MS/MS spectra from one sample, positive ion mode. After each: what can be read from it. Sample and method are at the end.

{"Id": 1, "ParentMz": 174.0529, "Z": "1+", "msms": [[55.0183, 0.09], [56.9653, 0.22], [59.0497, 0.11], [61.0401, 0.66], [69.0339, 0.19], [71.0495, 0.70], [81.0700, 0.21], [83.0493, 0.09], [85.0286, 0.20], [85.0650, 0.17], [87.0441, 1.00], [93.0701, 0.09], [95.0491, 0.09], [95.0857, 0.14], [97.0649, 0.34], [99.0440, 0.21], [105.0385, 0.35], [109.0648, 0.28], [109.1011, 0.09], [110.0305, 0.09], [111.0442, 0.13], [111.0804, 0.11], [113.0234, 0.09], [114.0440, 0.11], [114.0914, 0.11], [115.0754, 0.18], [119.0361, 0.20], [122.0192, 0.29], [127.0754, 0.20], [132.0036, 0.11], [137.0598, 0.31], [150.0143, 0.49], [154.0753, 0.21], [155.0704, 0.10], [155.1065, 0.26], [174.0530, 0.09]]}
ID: Tentative composition C8H9NNaO2+. This ion alone may not settle the call. Estimated probability 0.76. It comes off at 0.7 min.
Peaks:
55.0183: C3H3O+
59.0497: C3H7O+
69.0339: C4H5O+
71.0495: C4H7O+
81.0700: C6H9+ loss of C2NNaO2
83.0493: C5H7O+ loss of C3H2NNaO
85.0286: C4H5O2+ loss of C4H4NNa
87.0441: C4H7O2+ loss of C4H2NNa
93.0701: C7H9+ loss of CNNaO2
95.0491: C6H7O+ loss of C2H2NNaO
97.0649: C6H9O+ loss of C2NNaO
99.0440: C5H7O2+ loss of C3H2NNa
109.0648: C7H9O+ loss of CNNaO
111.0442: C6H7O2+ loss of C2H2NNa
119.0361: C7H5NO+•
137.0598: C8H9O2+ loss of NNa
174.0530: C8H9NNaO2+ precursor

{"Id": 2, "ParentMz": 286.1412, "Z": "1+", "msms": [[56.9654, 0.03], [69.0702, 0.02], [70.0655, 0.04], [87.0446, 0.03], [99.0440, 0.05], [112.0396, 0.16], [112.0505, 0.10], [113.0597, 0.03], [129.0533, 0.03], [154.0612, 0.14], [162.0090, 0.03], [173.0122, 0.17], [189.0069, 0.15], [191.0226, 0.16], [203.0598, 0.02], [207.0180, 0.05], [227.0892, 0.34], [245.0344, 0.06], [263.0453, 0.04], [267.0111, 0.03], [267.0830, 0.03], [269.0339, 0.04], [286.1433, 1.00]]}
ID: Small ions: 112.0396 C5H6NO2+, 87.0446 C4H7O2+, 70.0655 C4H8N+, 69.0702 C5H9+. It comes off at 0.5 min.

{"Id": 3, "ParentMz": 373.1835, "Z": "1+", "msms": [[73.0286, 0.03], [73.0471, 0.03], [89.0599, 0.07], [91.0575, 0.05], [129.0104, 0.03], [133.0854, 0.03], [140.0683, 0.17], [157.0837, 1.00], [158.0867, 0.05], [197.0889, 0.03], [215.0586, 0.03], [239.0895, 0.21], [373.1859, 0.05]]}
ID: Small ions: 89.0599 C4H9O2+. It comes off at 0.7 min.

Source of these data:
Sample origin: Homo sapiens
Mass spectrometer: Q Exactive
Extract: ethanol-water (9:1)
Material: oral cavity swab
Time: day 3
Method: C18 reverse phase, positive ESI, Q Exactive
